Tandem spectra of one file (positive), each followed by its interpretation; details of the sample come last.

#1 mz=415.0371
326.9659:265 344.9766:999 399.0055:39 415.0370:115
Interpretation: Reads as inorganic or metal-containing ion. This scan alone may not settle the call. Retention 1574 s.

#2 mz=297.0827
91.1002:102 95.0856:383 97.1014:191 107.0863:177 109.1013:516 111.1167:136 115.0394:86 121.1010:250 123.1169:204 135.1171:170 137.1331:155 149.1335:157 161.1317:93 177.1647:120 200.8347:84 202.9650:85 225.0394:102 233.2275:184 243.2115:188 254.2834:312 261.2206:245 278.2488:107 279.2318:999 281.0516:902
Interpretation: By mass alone: 115.0394 C5H7O3+, 95.0856 C7H11+. Formula: undetermined. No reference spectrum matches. Retention 1581 s.

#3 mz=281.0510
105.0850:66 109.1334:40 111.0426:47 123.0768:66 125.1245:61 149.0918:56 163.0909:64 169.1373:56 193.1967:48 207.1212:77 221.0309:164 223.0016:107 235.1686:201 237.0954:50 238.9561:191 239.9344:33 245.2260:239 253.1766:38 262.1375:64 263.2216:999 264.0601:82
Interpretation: Losses from the precursor: C2H4O2 to 221.0309. Formula: undetermined. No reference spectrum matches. Retention 1712 s.

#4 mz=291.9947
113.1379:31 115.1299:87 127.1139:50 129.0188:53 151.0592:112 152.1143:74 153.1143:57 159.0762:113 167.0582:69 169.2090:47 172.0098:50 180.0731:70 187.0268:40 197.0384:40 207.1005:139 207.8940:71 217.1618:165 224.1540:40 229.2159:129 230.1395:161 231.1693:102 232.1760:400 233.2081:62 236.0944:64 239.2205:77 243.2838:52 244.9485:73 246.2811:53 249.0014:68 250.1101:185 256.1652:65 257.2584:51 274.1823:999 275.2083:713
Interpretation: Formula: undetermined. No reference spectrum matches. Retention 1726 s.

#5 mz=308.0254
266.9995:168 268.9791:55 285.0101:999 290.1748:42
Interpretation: Reads as siloxane background ion. Retention 1733 s.

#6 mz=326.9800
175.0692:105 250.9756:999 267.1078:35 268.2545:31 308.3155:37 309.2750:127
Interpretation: Reads as inorganic or metal-containing ion. This scan alone may not settle the call. Retention 1743 s.

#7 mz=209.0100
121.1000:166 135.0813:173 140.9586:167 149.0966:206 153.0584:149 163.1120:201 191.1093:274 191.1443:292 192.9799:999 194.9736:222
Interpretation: Formula: undetermined. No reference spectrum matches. Retention 1747 s.

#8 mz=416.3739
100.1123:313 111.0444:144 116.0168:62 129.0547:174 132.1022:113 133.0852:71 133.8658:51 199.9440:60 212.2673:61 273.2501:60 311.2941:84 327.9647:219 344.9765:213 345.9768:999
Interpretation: By mass alone: 132.1022 C6H14NO2+, 129.0547 C6H9O3+, 111.0444 C6H7O2+, 100.1123 C6H14N+. Formula: undetermined. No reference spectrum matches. Retention 1845 s.

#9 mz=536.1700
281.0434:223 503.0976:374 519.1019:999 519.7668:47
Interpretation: Reads as siloxane background ion. This scan alone may not settle the call. Retention 1911 s.

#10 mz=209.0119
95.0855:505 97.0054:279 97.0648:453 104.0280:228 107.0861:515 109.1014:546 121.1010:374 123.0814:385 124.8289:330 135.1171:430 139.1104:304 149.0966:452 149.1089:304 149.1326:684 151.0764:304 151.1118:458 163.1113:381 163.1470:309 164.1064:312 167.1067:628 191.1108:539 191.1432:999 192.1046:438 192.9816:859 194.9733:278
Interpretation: Formula: undetermined. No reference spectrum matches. Retention 1929 s.

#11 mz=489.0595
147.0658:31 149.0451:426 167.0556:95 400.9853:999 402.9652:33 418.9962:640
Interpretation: Tentative formulas, best first: C21H17N2O10S+ (score 0.09, explains 94%). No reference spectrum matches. Retention 1947 s.

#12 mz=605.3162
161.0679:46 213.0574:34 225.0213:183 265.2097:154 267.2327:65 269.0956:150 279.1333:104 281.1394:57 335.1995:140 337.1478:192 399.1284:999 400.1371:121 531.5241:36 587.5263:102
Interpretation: Ion formula probably C33H51O6P2+. This scan alone may not settle the call. Retention 2001 s.

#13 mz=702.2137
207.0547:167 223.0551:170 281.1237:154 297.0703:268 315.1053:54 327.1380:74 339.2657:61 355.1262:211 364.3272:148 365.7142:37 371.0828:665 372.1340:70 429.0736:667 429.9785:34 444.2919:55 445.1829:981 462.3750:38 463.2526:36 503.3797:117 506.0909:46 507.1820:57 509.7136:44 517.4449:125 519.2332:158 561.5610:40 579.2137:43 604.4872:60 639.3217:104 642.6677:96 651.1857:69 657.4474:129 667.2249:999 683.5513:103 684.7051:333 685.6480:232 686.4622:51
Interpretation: Tentative formulas, best first: C28H42NNaO16P+ (score 0.09, explains 65%). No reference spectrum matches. Retention 2079 s.

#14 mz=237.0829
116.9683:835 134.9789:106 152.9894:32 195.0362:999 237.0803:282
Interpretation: Likely calcium adduct ion: CaC8H21O3S+. Retention 2110 s.

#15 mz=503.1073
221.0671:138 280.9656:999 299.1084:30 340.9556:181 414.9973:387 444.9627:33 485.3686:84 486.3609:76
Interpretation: Reads as inorganic or metal-containing ion. Retention 2113 s.

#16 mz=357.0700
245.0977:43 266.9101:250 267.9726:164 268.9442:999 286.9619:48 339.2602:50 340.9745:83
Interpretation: Reads as inorganic or metal-containing ion. Retention 2114 s.

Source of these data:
Sample origin: Mus musculus
Instrument: LTQ Orbitrap Velos
Study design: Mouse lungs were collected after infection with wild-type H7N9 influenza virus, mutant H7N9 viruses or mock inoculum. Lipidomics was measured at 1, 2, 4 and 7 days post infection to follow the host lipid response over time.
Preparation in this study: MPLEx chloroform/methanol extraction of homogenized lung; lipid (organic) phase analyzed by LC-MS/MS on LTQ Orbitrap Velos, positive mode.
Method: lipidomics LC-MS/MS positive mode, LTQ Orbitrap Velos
Time: 2 days
Material: lung
Dataset: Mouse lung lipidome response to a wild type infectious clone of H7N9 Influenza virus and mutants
